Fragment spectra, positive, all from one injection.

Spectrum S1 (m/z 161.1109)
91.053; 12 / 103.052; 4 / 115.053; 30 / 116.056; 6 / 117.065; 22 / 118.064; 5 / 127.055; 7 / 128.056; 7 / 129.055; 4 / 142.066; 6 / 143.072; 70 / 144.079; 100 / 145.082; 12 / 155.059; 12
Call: Tentative composition C7H17N2S+. Another ion of the same compound would help confirm this. Much of the strong signal is not assigned to this ion. Retention 40 s.

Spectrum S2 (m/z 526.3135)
89.059; 28 / 133.085; 100 / 134.088; 16 / 144.075; 25 / 177.110; 68 / 196.083; 16 [C6H14NO6+] / 207.054; 26 / 218.099; 17 [C7H17NNaO5+] / 221.138; 17 / 251.080; 53 / 277.096; 29 / 283.175; 16 / 321.120; 22 / 481.261; 19 [C27H38NaO6+]
Call: C29H45NNaO6+; most likely C29H45NO6 as [M+Na]+. No structure assigned. Class: Steroids and steroid derivatives. Another ion of the same compound would help confirm this. Retention 192 s.

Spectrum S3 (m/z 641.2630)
201.052; 14 / 265.085; 9 [C17H13O3+] / 293.078; 22 / 297.114; 11 / 307.095; 22 / 325.105; 100 / 326.112; 18 [C17H16N3O4+] / 351.086; 60 / 352.088; 18 / 380.110; 8 / 460.177; 10 / 462.189; 13 / 602.024; 34 / 603.033; 12
Call: C35H37N4O8+; most likely C35H36N4O8 as [M+H]+. No structure assigned. Retention 204 s.

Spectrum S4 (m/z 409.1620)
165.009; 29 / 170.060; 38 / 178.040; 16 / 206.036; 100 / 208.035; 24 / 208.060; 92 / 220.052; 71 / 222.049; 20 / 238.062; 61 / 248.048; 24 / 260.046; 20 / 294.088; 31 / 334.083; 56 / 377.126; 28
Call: Reads as metal adduct ion. Retention 218 s.

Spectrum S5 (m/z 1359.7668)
187.147; 25 [C14H19+] / 201.164; 26 [C15H21+] / 203.178; 22 [C15H23+] / 235.134; 34 [C14H19O3+] / 391.299; 33 [C28H39O+] / 409.309; 18 [C28H41O2+] / 419.293; 25 [C29H39O2+] / 435.290; 22 / 437.305; 100 / 438.309; 26 / 453.300; 32 / 455.315; 62 [C29H43O4+] / 456.316; 18 / 481.295; 31 [C30H41O5+]
Call: Likely Coreanoside F1, CC1CCC2(C(=O)OC3OC(CO)C(O)C(O)C3O)CCC3(C)C(=CCC4C5(C)CC(O)C(O)C(C)(C(=O)OC6C(O)CC7(C)C(CCC8(C)C7CC=C7C9C(C(=O)OC%10OC(CO)C(O)C(O)C%10O)(CCC(C)C9(C)O)CCC78C)C6(CO)C(=O)O)C5CCC43C)C2C1(C)O or a close isomer (C72H110O24, [M+H]+). Retention 230 s.
Ranked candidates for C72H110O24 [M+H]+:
- Coreanoside F1, CC1CCC2(C(=O)OC3OC(CO)C(O)C(O)C3O)CCC3(C)C(=CCC4C5(C)CC(O)C(O)C(C)(C(=O)OC6C(O)CC7(C)C(CCC8(C)C7CC=C7C9C(C(=O)OC%10OC(CO)C(O)C(O)C%10O)(CCC(C)C9(C)O)CCC78C)C6(CO)C(=O)O)C5CCC43C)C2C1(C)O 0.26
- CC1(C)CCC2(C(=O)OC3OC(CO)C(O)C(O)C3O)CCC3(C)C(=CCC4C5(C)CC(O)C(O)C(C)(C(=O)OC6C(O)CC7(C)C(CCC8(C)C7CC=C7C9C(O)C(C)(C)CCC9(C(=O)OC9OC(CO)C(O)C(O)C9O)CCC78C)C6(CO)C(=O)O)C5CCC43C)C2C1O 0.07
- none of these 0.67

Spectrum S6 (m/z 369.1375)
117.033; 9 [C8H5O+] / 136.050; 10 / 145.028; 68 [C9H5O2+] / 149.059; 8 [C9H9O2+] / 151.077; 11 [C9H11O2+] / 161.061; 16 [C10H9O2+] / 177.054; 100 [C10H9O3+ feruloyl acylium] / 178.056; 20 / 219.072; 11 / 225.093; 8 [C15H13O2+] / 247.935; 10 / 253.085; 29 [C16H13O3+] / 255.101; 8 [C16H15O3+] / 285.112; 28 [C17H17O4+]
Call: [M+H]+ of C21H20O6, probably curcumin, COc1cc(C=CC(=O)CC(=O)C=Cc2ccc(O)c(OC)c2)ccc1O. A better scan would help confirm this. Retention 321 s.
Ranked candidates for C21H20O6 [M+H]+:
- curcumin, COc1cc(C=CC(=O)CC(=O)C=Cc2ccc(O)c(OC)c2)ccc1O 0.73
- none of these 0.27

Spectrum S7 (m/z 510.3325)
121.102; 19 [C9H13+] / 136.038; 20 [C7H6NO2+] / 145.099; 19 / 147.115; 31 [C11H15+] / 159.118; 25 [C12H15+] / 161.131; 19 [C12H17+] / 187.145; 19 / 201.162; 42 [C15H21+] / 215.179; 41 [C16H23+] / 218.083; 22 / 236.091; 100 [C12H14NO4+] / 321.257; 24 [C21H37S+] / 339.264; 49 [C24H35O+] / 492.312; 55 [C28H46NO4S+]
Call: Tentative composition C28H48NO5S+. Retention 342 s.

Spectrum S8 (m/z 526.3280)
145.101; 40 [C11H13+] / 147.116; 11 / 149.133; 16 [C11H17+] / 159.117; 10 [C12H15+] / 199.148; 17 [C15H19+] / 201.164; 16 [C15H21+] / 213.165; 14 [C16H21+] / 215.178; 14 / 245.157; 10 / 309.258; 100 / 310.262; 28 / 337.254; 27 / 355.264; 47 / 356.267; 11
Call: Tentative composition C26H50NNaO6P+. Another ion of the same compound would help confirm this. Retention 348 s.

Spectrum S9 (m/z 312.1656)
103.053; 11 [C8H7+] / 131.048; 20 [C9H7O+] / 138.093; 6 / 141.069; 98 [C11H9+] / 142.074; 12 / 161.060; 5 [C10H9O2+] / 169.065; 100 [C12H9O+] / 170.068; 15 / 197.060; 33 / 199.075; 22 / 200.079; 8 / 227.071; 40 [C11H15O3S+] / 228.074; 7
Call: Tentative composition C16H26NO3S+. Retention 366 s.

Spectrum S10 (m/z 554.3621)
114.093; 5 [C6H12NO+] / 126.022; 13 / 151.074; 100 [C9H11O2+] / 152.075; 11 / 164.082; 5 / 175.119; 11 / 187.108; 8 / 189.126; 9 [C13H17O+] / 191.101; 19 / 205.119; 9 / 206.125; 5 / 291.273; 6 / 305.227; 5 / 495.343; 5
Call: Tentative composition C30H53NO6P+. Another ion of the same compound would help confirm this. Retention 460 s.

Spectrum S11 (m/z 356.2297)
103.050; 5 / 109.100; 5 [C8H13+] / 131.048; 27 [C9H7O+] / 133.102; 6 [C10H13+] / 135.043; 100 [C8H7O2+] / 154.120; 6 / 157.064; 8 [C11H9O+] / 161.054; 6 / 173.057; 7 / 175.078; 5 [C8H15O2S+] / 185.061; 10 / 187.085; 5 / 255.139; 5 [C14H23O2S+] / 275.156; 9
Call: Tentative composition C19H34NO3S+. Retention 480 s.

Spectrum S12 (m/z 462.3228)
98.983; 23 / 109.102; 27 [C8H13+] / 155.011; 28 / 165.095; 37 / 183.040; 39 / 198.127; 57 [C14H16N+] / 210.128; 31 [C15H16N+] / 211.136; 27 / 266.188; 42 / 270.124; 40 / 279.199; 21 / 337.272; 81 [C21H37O3+] / 338.190; 100 / 406.245; 26
Call: Tentative composition C27H44NO5+. A better scan would help confirm this. Retention 482 s.

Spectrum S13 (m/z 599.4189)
135.079; 12 [C9H11O+] / 161.132; 13 [C12H17+] / 163.114; 11 / 165.092; 68 [C10H13O2+] / 181.123; 10 [C11H17O2+] / 203.141; 30 [C14H19O+] / 211.146; 16 [C16H19+] / 221.154; 100 [C14H21O2+] / 222.157; 17 / 247.166; 13 / 287.200; 18 [C19H27O2+] / 299.208; 12 / 327.228; 13 [C22H31O2+] / 427.282; 18 [C27H39O4+]
Call: Tentative composition C40H55O4+. Class: Prenol lipids. Retention 492 s.

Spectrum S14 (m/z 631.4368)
253.112; 5 / 271.122; 12 / 319.228; 6 [C20H31O3+] / 335.190; 16 / 353.200; 100 [C19H29O6+] / 354.203; 17 / 371.210; 22
Call: Tentative composition C36H64KO6+. Another ion of the same compound would help confirm this. Retention 497 s.

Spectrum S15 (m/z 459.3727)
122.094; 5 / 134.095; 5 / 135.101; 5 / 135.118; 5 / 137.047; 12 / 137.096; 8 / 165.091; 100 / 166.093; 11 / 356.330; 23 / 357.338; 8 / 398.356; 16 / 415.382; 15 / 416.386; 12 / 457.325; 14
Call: Tentative composition C30H49O3+. The selected precursor is its M+2 isotope peak. Retention 499 s.

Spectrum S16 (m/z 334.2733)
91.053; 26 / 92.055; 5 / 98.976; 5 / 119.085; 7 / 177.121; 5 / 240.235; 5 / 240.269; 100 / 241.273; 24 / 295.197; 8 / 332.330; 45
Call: Tentative composition C21H36NO2+. Retention 526 s.

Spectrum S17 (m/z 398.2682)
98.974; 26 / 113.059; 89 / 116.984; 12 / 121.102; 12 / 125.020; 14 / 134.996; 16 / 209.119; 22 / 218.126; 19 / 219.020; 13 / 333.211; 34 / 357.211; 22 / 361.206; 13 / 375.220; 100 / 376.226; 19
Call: Tentative composition C23H37NNaO3+. Another ion of the same compound would help confirm this. Much of the strong signal is not assigned to this ion. Retention 626 s.

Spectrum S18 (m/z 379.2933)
91.053; 10 [C7H7+] / 93.069; 11 [C7H9+] / 95.048; 57 [C6H7O+] / 95.085; 11 [C7H11+] / 105.069; 10 [C8H9+] / 107.048; 9 [C7H7O+] / 107.085; 9 [C8H11+] / 113.059; 100 [C6H9O2+] / 119.085; 8 [C9H11+] / 121.101; 14 [C9H13+] / 131.085; 12 [C10H11+] / 133.100; 8 [C10H13+] / 135.116; 12 [C10H15+] / 145.100; 9 [C11H13+]
Call: Tentative composition C22H39N2O3+. The call may need more than this one scan. Retention 627 s.

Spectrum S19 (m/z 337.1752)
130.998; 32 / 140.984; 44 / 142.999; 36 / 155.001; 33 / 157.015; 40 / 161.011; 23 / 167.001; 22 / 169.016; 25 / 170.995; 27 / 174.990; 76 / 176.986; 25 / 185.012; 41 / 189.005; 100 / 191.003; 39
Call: Reads as metal adduct ion. Retention 648 s.

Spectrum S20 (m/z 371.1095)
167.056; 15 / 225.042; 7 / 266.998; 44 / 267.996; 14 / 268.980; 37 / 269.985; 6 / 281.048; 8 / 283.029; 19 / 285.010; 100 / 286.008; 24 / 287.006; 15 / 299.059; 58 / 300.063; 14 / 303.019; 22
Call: Reads as siloxane background ion. Retention 705 s.

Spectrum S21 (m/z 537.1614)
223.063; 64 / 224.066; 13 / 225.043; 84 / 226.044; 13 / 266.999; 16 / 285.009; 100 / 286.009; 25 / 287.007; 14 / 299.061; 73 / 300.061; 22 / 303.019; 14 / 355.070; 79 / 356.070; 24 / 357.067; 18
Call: Reads as siloxane background ion. Retention 706 s.

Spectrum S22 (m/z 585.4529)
109.100; 100 [C8H13+] / 119.084; 38 [C9H11+] / 133.100; 38 [C10H13+] / 145.102; 53 [C11H13+] / 147.115; 42 [C11H15+] / 159.117; 30 [C12H15+] / 171.117; 42 [C13H15+] / 173.132; 45 [C13H17+] / 175.148; 32 [C13H19+] / 187.147; 28 [C14H19+] / 197.133; 37 [C15H17+] / 199.148; 29 [C15H19+] / 221.154; 39 [C14H21O2+] / 585.454; 68 [precursor]
Call: Tentative composition C37H61O5+. Retention 740 s.

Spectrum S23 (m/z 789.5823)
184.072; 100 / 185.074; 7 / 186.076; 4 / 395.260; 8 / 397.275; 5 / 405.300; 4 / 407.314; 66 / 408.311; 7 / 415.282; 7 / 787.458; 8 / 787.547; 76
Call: Tentatively the lipid SM 41:7;O2 (C46H81N2O6P, [M+H]+). Retention 741 s.

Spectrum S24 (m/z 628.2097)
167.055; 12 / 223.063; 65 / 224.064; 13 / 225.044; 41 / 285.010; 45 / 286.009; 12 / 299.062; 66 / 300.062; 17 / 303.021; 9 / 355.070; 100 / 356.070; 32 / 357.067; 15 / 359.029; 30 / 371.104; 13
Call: Reads as siloxane background ion. A better scan would help confirm this. Retention 794 s.

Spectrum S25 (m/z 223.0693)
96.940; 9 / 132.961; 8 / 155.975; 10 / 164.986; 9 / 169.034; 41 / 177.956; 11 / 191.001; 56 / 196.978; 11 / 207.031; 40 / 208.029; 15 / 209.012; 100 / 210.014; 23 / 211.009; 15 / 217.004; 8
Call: Probably not a sample metabolite as such: iron adduct ion, FeC10H17NO+. A better scan would help confirm this. Retention 795 s.

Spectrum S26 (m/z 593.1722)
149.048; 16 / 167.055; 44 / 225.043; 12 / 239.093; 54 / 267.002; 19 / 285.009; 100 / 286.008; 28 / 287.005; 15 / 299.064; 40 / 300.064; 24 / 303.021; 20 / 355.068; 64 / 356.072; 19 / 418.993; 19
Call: Reads as siloxane background ion. Retention 795 s.

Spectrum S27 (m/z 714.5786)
107.085; 9 [C8H11+] / 158.083; 12 [C7H12NO3+] / 213.162; 9 [C16H21+] / 215.181; 18 [C16H23+] / 229.154; 9 / 262.251; 11 [C18H32N+] / 275.197; 9 [C18H27O2+] / 321.262; 15 / 339.271; 14 [C24H35O+] / 356.261; 10 [C23H34NO2+] / 357.279; 18 [C24H37O2+] / 358.276; 19 [C23H36NO2+] / 414.302; 100 [C19H45NO6P+] / 415.302; 20
Call: Tentative composition C41H81NO6P+. Another ion of the same compound would help confirm this. Retention 805 s.

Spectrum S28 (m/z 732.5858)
158.083; 11 [C7H12NO3+] / 181.121; 16 [C11H17O2+] / 184.073; 100 [C5H15NO4P+] / 201.165; 27 [C15H21+] / 215.179; 35 [C16H23+] / 262.255; 12 [C18H32N+] / 321.261; 11 / 339.272; 19 [C24H35O+] / 357.279; 54 [C24H37O2+] / 358.279; 31 / 414.299; 94 [C19H45NO6P+] / 415.306; 31 / 597.486; 16 [C32H70O7P+] / 619.475; 14 [C34H68O7P+]
Call: Tentatively the lipid PC O-33:1 (C41H82NO7P, [M+H]+). A better scan would help confirm this. Retention 805 s.

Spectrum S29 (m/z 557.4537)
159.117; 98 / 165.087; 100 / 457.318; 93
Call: Tentative composition C36H61O4+. A better scan would help confirm this. Retention 844 s.

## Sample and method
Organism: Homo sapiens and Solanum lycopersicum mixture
Instrument: maXis
Preparation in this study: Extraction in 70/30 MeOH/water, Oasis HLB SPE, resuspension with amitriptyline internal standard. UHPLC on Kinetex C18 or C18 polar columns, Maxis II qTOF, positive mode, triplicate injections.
This injection: extract: 70/30 methanol/water, SPE Oasis HLB; material: mixture of human serum (NIST SRM 1950), human fecal extracts and tomato seedling extract; serum percent: 20
Title: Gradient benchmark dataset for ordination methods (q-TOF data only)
